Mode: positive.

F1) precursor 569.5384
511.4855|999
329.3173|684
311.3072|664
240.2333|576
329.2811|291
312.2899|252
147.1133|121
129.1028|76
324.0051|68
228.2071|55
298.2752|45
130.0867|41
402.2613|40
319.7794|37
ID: Candidate ion formulas, none certain: C33H69N4O3+, score 0.15. By mass alone: 147.1133 C6H15N2O2+, 129.1028 C6H13N2O+. Retention time: 901 s.

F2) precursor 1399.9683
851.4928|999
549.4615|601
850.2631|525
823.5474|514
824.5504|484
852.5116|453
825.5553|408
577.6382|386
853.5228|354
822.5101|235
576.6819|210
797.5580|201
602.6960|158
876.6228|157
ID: Tentative composition C77H141O17P2+. Another ion of the same compound would help confirm this. Some main peaks are unassigned, so the spectrum may be mixed. Retention time: 1483 s.

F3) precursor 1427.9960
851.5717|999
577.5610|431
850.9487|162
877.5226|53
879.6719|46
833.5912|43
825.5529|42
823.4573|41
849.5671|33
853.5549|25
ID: Tentative composition C77H146NaO17P2+. Another ion of the same compound would help confirm this. Some main peaks are unassigned, so the spectrum may be mixed. Retention time: 1556 s.

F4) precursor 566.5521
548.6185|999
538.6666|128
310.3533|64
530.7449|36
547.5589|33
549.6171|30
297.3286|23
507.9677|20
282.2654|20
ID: Composition C36H72NO3+; not identified further. A better scan would help confirm this. Some main peaks are unassigned, so the spectrum may be mixed. Retention time: 1356 s.

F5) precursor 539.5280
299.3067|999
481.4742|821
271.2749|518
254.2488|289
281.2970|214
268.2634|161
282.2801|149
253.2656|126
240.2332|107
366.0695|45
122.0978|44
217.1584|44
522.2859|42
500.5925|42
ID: Candidate ion formulas, none certain: C32H67N4O2+, score 0.19. Retention time: 915 s.

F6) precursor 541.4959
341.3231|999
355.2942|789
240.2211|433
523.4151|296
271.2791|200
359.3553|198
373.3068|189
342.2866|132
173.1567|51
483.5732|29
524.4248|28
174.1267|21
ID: Composition C32H65N2O4+; not identified further. A better scan would help confirm this. Retention time: 825 s.

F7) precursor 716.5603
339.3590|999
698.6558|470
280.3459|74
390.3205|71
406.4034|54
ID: Tentative composition C40H79NO7P+. A better scan would help confirm this. Retention time: 1339 s.

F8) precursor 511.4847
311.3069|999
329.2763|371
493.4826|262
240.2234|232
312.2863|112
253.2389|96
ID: Tentative composition C31H63N2O3+. Estimated probability 0.74. Retention time: 903 s.
Fragment ions: 311.3069 C19H39N2O+

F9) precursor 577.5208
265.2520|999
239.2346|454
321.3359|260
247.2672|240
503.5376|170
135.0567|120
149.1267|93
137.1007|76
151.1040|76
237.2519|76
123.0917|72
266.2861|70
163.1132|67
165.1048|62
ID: Composition C37H69O4+; not identified further. A better scan would help confirm this. Retention time: 1556 s.

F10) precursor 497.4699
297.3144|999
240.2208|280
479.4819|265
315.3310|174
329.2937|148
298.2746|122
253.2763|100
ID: Composition C30H61N2O3+; not identified further. A better scan would help confirm this. Retention time: 830 s.

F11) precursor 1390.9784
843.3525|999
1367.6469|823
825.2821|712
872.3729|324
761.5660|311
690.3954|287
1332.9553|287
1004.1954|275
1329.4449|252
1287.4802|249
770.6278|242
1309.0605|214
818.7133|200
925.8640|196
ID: Tentative composition C75H142NO17P2+. Retention time: 1486 s.

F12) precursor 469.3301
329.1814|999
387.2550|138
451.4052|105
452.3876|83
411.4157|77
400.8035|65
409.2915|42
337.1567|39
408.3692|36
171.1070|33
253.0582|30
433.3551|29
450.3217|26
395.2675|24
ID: Tentative composition C28H46NaO4+. A better scan would help confirm this. Some main peaks are unassigned, so the spectrum may be mixed. Retention time: 1685 s.

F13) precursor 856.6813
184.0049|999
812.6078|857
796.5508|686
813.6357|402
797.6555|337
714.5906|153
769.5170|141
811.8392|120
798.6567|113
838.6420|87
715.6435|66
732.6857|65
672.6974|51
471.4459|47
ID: Tentative composition C49H95NO8P+. Some main peaks are unassigned, so the spectrum may be mixed. Retention time: 1436 s.

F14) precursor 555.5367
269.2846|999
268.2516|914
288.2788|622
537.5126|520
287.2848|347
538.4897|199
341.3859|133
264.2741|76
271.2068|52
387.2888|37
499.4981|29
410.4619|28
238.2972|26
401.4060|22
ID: Tentative composition C35H71O4+. Some main peaks are unassigned, so the spectrum may be mixed. Retention time: 1362 s.

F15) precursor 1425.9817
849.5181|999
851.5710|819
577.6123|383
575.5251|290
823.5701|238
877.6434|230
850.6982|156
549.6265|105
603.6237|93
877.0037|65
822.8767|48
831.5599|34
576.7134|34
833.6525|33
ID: Tentative composition C77H144NaO17P2+. A better scan would help confirm this. Some main peaks are unassigned, so the spectrum may be mixed. Retention time: 1534 s.

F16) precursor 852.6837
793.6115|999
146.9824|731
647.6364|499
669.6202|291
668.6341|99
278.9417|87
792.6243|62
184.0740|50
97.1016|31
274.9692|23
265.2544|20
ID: C48H96NNaO7P+; most likely C48H96NO7P as [M+Na]+. No structure assigned. Likely class: Glycerophospholipids. Estimated probability 0.77. Retention time: 1501 s.
Fragment ions: 793.6115 C45H87NaO7P+ | 668.6341 C43H83NNaO2+ | 647.6364 C43H83O3+ | 146.9824 C2H5NaO4P+

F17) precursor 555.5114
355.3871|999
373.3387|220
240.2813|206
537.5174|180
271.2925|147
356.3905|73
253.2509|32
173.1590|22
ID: Tentative composition C33H67N2O4+. A better scan would help confirm this. Retention time: 897 s.

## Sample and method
Species: Homo sapiens
Acquired on: LTQ Orbitrap Velos
Material: cells
Treatment: viral protein NSP5 C145A mutant plasmid
Strain: HEK293T
Time: 48 h
Project: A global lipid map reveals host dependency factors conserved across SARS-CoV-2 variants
